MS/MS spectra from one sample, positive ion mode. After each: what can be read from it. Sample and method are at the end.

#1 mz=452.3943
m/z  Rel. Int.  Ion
89.060  100
133.086  55
435.368  26  C24H51O6+ (NH3 lost)
239.149  21  C10H23O6+
85.102  18  C6H13+
177.112  11
436.372  9
97.102  5  C7H13+
151.099  5
90.064  5
285.277  4
240.152  4
134.090  4
95.086  4
[M+NH4]+ of C24H50O6; a weak lead is CCCCCCCCCCCCCCOCCOCCOCCOCCOCCO or something close to it. It comes off at 361 s.
Possible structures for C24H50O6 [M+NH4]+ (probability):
  CCCCCCCCCCCCCCOCCOCCOCCOCCOCCO: 0.55
  something else: 0.45

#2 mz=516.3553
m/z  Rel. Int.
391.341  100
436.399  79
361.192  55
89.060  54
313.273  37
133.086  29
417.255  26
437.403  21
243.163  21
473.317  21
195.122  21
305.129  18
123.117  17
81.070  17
Ion formula probably C24H54NO8S+. The call may need more than this one scan. It comes off at 362 s.

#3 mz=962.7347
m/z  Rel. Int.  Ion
173.153  100  C10H21O2+
115.112  71  C7H15O+
117.091  47  C6H13O2+
101.096  11  C6H13O+
231.196  10  C13H27O3+
89.061  9
175.135  9
87.045  9  C4H7O2+
115.077  8
447.356  8
174.159  7
311.299  6
233.178  6
133.088  6
Ion formula probably C49H104NO16+. It comes off at 362 s.
Possible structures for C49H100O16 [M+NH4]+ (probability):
  CCCCOCC(C)OCC(C)OCC(C)OCC(C)OCC(C)OCC(C)OCC(C)OCC(C)OCC(C)OCC(C)OCC(C)OCC(C)OCC(C)OCC(C)OCC(C)O (in silico): 0.13
  something else: 0.87

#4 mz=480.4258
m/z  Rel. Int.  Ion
89.060  100
133.086  66
435.367  30  C24H51O6+ (C2H7N lost)
85.102  18  C6H13+
177.112  18
239.148  17  C10H23O6+
283.175  15
465.378  15
480.425  15  C26H58NO6+ (precursor)
436.371  10
97.102  5  C7H13+
83.086  4  C6H11+
151.096  4  C6H15O4+
117.091  4  C6H13O2+
[M+NH4]+ of C26H54O6; a weak lead is 2-[2-[2-[2-(2-hexadecoxyethoxy)ethoxy]ethoxy]ethoxy]ethanol, CCCCCCCCCCCCCCCCOCCOCCOCCOCCOCCO or something close to it. It comes off at 362 s.
Possible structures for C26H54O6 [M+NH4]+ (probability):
  2-[2-[2-[2-(2-hexadecoxyethoxy)ethoxy]ethoxy]ethoxy]ethanol, CCCCCCCCCCCCCCCCOCCOCCOCCOCCOCCO: 0.58
  something else: 0.42

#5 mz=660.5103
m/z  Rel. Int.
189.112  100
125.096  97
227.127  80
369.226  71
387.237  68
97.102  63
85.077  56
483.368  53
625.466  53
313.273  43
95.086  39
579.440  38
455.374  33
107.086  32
Fragments with one fitting formula: 107.086 C8H11+, 97.102 C7H13+, 95.086 C7H11+, 85.077 C4H9N2+. It comes off at 363 s.

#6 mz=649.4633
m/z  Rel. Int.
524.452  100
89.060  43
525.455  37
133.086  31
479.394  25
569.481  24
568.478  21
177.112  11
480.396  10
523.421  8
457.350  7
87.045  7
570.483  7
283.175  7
Fragments with one fitting formula: 89.060 C4H9O2+, 87.045 C4H7O2+. Commonly read as 89.060 (polyethylene glycol unit), though other structures fit. It comes off at 363 s.

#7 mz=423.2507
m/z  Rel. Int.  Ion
180.989  100  C4H6O6P+
152.995  21  C3H6O5P+
162.979  19  C4H4O5P+
237.052  16  C8H14O6P+ (C12H26O lost)
89.060  7  C4H9O2+
377.220  7
199.000  7  C4H8O7P+
359.215  6
181.993  6
189.006  6
95.086  6  C7H11+
109.101  5  C8H13+
311.125  5  C12H24O7P+ (C8H16 lost)
87.044  5  C4H7O2+
Ion formula probably C20H40O7P+. It comes off at 363 s.
Possible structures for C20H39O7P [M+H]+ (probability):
  dibutyl 2-dibutoxyphosphorylbutanedioate, CCCCOC(=O)CC(C(=O)OCCCC)P(=O)(OCCCC)OCCCC: 0.36
  something else: 0.64

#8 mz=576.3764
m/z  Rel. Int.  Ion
89.060  100  C4H9O2+
479.394  60  C26H55O7+ (H3NO3S lost)
133.086  57
480.397  21
177.112  19  C8H17O4+
85.102  17  C6H13+
283.175  17  C12H27O7+
285.278  9  C18H37O2+
496.420  9
97.102  6  C7H13+
90.063  5
134.089  4
83.086  4  C6H11+
117.091  4
[M+NH4]+ of C26H54O10S; a weak lead is CCCCCCCCCCCCCCOCCOCCOCCOCCOCCOCCOS(=O)(=O)O or something close to it. It comes off at 363 s.
Possible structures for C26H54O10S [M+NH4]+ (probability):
  CCCCCCCCCCCCCCOCCOCCOCCOCCOCCOCCOS(=O)(=O)O: 0.54
  something else: 0.46

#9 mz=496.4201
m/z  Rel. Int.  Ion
89.060  100
133.086  53
479.394  21  C26H55O7+ (NH3 lost)
85.102  18  C6H13+
177.112  16
283.175  15  C12H27O7+
480.397  8
285.279  7
97.102  6  C7H13+
90.064  6
83.086  4  C6H11+
134.089  4
117.091  4
87.045  4
[M+NH4]+ of C26H54O7; a weak lead is 3,6,9,12,15,18-Hexaoxadotriacontan-1-ol, CCCCCCCCCCCCCCOCCOCCOCCOCCOCCOCCO or something close to it. It comes off at 363 s.
Possible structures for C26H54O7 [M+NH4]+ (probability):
  3,6,9,12,15,18-Hexaoxadotriacontan-1-ol, CCCCCCCCCCCCCCOCCOCCOCCOCCOCCOCCO: 0.59
  something else: 0.41

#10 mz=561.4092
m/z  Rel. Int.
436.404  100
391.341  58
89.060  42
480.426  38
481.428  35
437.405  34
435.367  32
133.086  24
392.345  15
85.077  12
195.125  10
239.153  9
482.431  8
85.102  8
Fragments with one fitting formula: 89.060 C4H9O2+, 85.102 C6H13+, 85.077 C4H9N2+. Commonly read as 89.060 (polyethylene glycol unit), though other structures fit. It comes off at 364 s.

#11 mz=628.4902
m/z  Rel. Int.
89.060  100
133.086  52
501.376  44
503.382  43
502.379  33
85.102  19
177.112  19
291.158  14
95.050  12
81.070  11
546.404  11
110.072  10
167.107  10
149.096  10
Fragments with one fitting formula: 95.050 C6H7O+, 89.060 C4H9O2+, 85.102 C6H13+, 81.070 C6H9+. Commonly read as 89.060 (polyethylene glycol unit), though other structures fit. It comes off at 364 s.

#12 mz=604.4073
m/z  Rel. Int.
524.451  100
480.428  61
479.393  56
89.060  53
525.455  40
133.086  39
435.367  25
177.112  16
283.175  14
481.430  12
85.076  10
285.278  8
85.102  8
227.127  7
Ion formula probably C28H62NO10S+. The call may need more than this one scan. It comes off at 364 s.

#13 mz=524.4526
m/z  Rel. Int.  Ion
89.060  100
133.086  68
479.394  23  C26H55O7+ (C2H7N lost)
177.112  22
524.455  21  C28H62NO7+ (precursor)
85.102  19  C6H13+
509.405  14
283.175  13  C12H27O7+
327.202  12
480.395  10
97.102  6  C7H13+
87.044  5  C4H7O2+
285.278  5  C18H37O2+
447.344  5
Ion C28H62NO7+, likely [M+NH4]+ of C28H58O7; structure open. It comes off at 364 s.
Possible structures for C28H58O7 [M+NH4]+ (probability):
  CCCCCCCCCCCCCCCCOCCOCCOCCOCCOCCOCCO: 0.50
  something else: 0.50

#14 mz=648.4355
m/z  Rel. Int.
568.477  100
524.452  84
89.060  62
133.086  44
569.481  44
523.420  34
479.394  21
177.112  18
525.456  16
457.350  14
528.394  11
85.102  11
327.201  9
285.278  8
Neutral losses: SO3 to 568.477. Fragments with one fitting formula: 89.060 C4H9O2+, 85.102 C6H13+. Commonly read as 89.060 (polyethylene glycol unit), though other structures fit. It comes off at 365 s.

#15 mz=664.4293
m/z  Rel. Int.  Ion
89.060  100  C4H9O2+
133.086  61
495.265  38
567.446  37  C30H63O9+ (H3NO3S lost)
496.269  28
439.203  25
584.472  24
177.112  23  C8H17O4+
501.375  20
551.328  20  C27H51O9S+ (C3H15NO3 lost)
383.140  18
85.102  16  C6H13+
552.332  15
568.467  15
Ion C30H66NO12S+, likely [M+NH4]+ of C30H62O12S; structure open. It comes off at 365 s.
Possible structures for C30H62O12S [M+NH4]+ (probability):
  CCCCCCCCCCCCCCOCCOCCOCCOCCOCCOCCOCCOCCOS(=O)(=O)O: 0.50
  something else: 0.50

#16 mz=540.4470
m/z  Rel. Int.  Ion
89.060  100
133.086  61
85.102  20  C6H13+
177.112  19
523.421  13  C28H59O8+ (NH3 lost)
327.201  12  C14H31O8+
97.103  8
285.279  7  C18H37O2+
87.045  7  C4H7O2+
524.422  5
413.325  5
117.091  5  C6H13O2+
90.064  5
329.304  5
[M+NH4]+ of C28H58O8; a weak lead is CCCCCCCCCCCCCCOCCOCCOCCOCCOCCOCCOCCO or something close to it. It comes off at 365 s.
Possible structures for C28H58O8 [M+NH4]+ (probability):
  CCCCCCCCCCCCCCOCCOCCOCCOCCOCCOCCOCCO: 0.51
  something else: 0.49

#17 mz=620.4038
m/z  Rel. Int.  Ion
89.060  100  C4H9O2+
133.086  63
523.420  49  C28H59O8+ (H3NO3S lost)
177.112  22  C8H17O4+
85.102  18  C6H13+
540.447  18
524.423  17
227.127  16  C12H19O4+
327.201  14  C14H31O8+
457.349  13
97.102  13  C7H13+
415.232  9
189.115  9
285.278  8  C18H37O2+
[M+NH4]+ of C28H58O11S; a weak lead is CCCCCCCCCCCCCCOCCOCCOCCOCCOCCOCCOCCOS(=O)(=O)O or something close to it. Likely class: Organic sulfuric acids and derivatives. It comes off at 366 s.
Possible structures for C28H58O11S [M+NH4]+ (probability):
  CCCCCCCCCCCCCCOCCOCCOCCOCCOCCOCCOCCOS(=O)(=O)O: 0.70
  something else: 0.30

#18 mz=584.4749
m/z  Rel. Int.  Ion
89.060  100  C4H9O2+
133.086  58
85.102  21  C6H13+
177.112  18  C8H17O4+
293.175  14  C17H25O4+
459.355  14
458.353  13
457.349  13
81.070  10  C6H9+
149.096  9
97.101  9  C7H13+
111.081  9  C7H11O+
567.449  8  C30H63O9+ (NH3 lost)
167.107  8  C10H15O2+
Ion C30H66NO9+, likely [M+NH4]+ of C30H62O9; structure open. Likely class: Organooxygen compounds. This scan alone may not settle the call. It comes off at 366 s.
Possible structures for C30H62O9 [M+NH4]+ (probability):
  CCCCCCCCCCCCCCOCCOCCOCCOCCOCCOCCOCCOCCO: 0.37
  something else: 0.63

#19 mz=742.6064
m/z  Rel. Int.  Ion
131.107  100  C7H15O2+
149.117  26  C7H17O3+
145.122  25  C8H17O2+
203.164  22  C11H23O3+
89.060  20
221.178  16  C14H23NO+•
129.091  12  C7H13O2+
275.222  10  C15H31O4+
447.346  10
85.076  9
109.102  9  C8H13+
132.112  8
293.232  8  C15H33O5+
95.086  7  C7H11+
Ion formula probably C39H84NO11+. This scan alone may not settle the call. It comes off at 366 s.

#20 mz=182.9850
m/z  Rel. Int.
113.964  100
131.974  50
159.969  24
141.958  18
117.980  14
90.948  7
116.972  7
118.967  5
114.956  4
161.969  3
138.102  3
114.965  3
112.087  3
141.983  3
Reads as inorganic or metal-containing ion. It comes off at 367 s.

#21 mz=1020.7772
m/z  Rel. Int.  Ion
173.153  100  C10H21O2+
115.112  60  C7H15O+
117.091  43  C6H13O2+
174.157  11
175.133  10  C9H19O3+
231.196  9  C13H27O3+
101.097  9  C6H13O+
447.355  8
97.102  5
115.076  5  C6H11O2+
125.097  3
116.116  3
233.177  2
157.124  2
Ion formula probably C52H110NO17+. It comes off at 368 s.
Possible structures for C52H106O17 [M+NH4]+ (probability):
  CCCCOCC(C)OCC(C)OCC(C)OCC(C)OCC(C)OCC(C)OCC(C)OCC(C)OCC(C)OCC(C)OCC(C)OCC(C)OCC(C)OCC(C)OCC(C)OCC(C)O: 0.48
  something else: 0.52

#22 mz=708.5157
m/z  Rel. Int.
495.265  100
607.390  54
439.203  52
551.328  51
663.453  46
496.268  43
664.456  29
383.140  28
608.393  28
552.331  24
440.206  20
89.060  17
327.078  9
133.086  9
Fragments with one fitting formula: 89.060 C4H9O2+. Commonly read as 89.060 (polyethylene glycol unit), though other structures fit. It comes off at 369 s.

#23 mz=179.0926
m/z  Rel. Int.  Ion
137.082  100  C6H9N4+ (C2H2O lost)
95.061  22  C5H7N2+ (C3H4N2O lost)
116.972  22
179.093  21  C8H11N4O+ (precursor)
136.087  18  C7H10N3+ (HNCO lost)
138.102  15
110.072  14  C5H8N3+ (C3H3NO lost)
111.969  13
112.087  12  C5H10N3+ (C3HNO lost)
97.076  11  C5H9N2+ (C3H2N2O lost)
139.098  11
139.988  9
122.071  8  C6H8N3+ (C2H3NO lost)
111.092  7  C6H11N2+ (C2N2O lost)
Ion C8H11N4O+, likely [M+H]+ of C8H10N4O; structure open. It comes off at 370 s.

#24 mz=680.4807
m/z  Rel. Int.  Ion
495.265  100  C30H40O4P+ (C12H27N lost)
551.327  52  C34H48O4P+ (C8H19N lost)
439.203  50  C26H32O4P+
607.391  44  C38H56O4P+ (C4H11N lost)
496.268  32
663.451  29  C42H64O4P+ (NH3 lost)
383.140  25  C22H24O4P+
608.394  23
664.461  21  C42H65O4P+•
552.332  19
89.060  18
440.206  16
85.076  12
87.045  10
Likely Tris(2,4-di-tert-butylphenyl)phosphate, CC(C)(C)c1ccc(OP(=O)(Oc2ccc(C(C)(C)C)cc2C(C)(C)C)Oc2ccc(C(C)(C)C)cc2C(C)(C)C)c(C(C)(C)C)c1 (C42H63O4P, [M+NH4]+). It comes off at 371 s.
Possible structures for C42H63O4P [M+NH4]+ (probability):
  Tris(2,4-di-tert-butylphenyl)phosphate, CC(C)(C)c1ccc(OP(=O)(Oc2ccc(C(C)(C)C)cc2C(C)(C)C)Oc2ccc(C(C)(C)C)cc2C(C)(C)C)c(C(C)(C)C)c1: 0.83
  something else: 0.17

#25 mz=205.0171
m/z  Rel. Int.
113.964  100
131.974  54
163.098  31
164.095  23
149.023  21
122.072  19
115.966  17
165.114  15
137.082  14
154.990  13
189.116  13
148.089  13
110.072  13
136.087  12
Likely iron adduct ion: FeC7H9N4+. It comes off at 371 s.

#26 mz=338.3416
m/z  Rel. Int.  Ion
338.341  100  C22H44NO+ (precursor)
97.102  58  C7H13+
83.086  52  C6H11+
95.086  37  C7H11+
321.314  32  C22H41O+ (NH3 lost)
81.070  29  C6H9+
303.304  27  C22H39+ (H2O + NH3 lost)
109.101  27  C8H13+
135.117  25  C10H15+
111.117  24  C8H15+
121.101  20
114.091  19  C6H12NO+
149.132  18  C11H17+ (C11H27NO lost)
111.081  17  C7H11O+
Ion C22H44NO+, likely [M+H]+ of C22H43NO; structure open. It comes off at 373 s.

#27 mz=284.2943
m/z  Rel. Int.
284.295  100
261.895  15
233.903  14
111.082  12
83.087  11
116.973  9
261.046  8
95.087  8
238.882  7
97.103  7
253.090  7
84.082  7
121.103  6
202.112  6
Ion formula C18H38NO+; adduct and structure open. It comes off at 374 s.

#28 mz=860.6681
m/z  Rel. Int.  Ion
89.060  100  C4H9O2+
133.086  55
177.112  19  C8H17O4+
85.102  18  C6H13+
87.045  13  C4H7O2+
117.091  9  C6H13O2+
97.102  8  C7H13+
83.086  6  C6H11+
385.375  4
221.141  4
131.072  4
447.352  4
111.118  3
134.091  3
[M+NH4]+ of C44H90O14; a weak lead is CCCCCCCCCCCCCCCCCCOCCOCCOCCOCCOCCOCCOCCOCCOCCOCCOCCOCCOCCO or something close to it. It comes off at 376 s.
Possible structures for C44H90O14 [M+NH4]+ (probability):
  CCCCCCCCCCCCCCCCCCOCCOCCOCCOCCOCCOCCOCCOCCOCCOCCOCCOCCOCCO: 0.59
  something else: 0.41

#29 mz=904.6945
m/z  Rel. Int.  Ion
89.060  100  C4H9O2+
133.086  57
85.102  16  C6H13+
177.112  16  C8H17O4+
87.045  14  C4H7O2+
117.091  13  C6H13O2+
97.103  7
904.696  6  C46H98NO15+ (precursor)
83.087  5
341.347  4
111.118  4
131.072  3
90.064  2
221.140  2
Ion C46H98NO15+, likely [M+NH4]+ of C46H94O15; structure open. Likely class: Organooxygen compounds. It comes off at 377 s.
Possible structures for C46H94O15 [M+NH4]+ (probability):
  CCCCCCCCCCCCCCCCCCOCCOCCOCCOCCOCCOCCOCCOCCOCCOCCOCCOCCOCCOCCO: 0.48
  something else: 0.52

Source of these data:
Source given for the study: drinking fountain
Instrument: Q Exactive
Preparation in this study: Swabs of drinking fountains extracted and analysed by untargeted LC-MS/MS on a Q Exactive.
Setting: public drinking fountain
Material: drinking fountain swab
Project: Wide MS Course Human Habitat Group 5
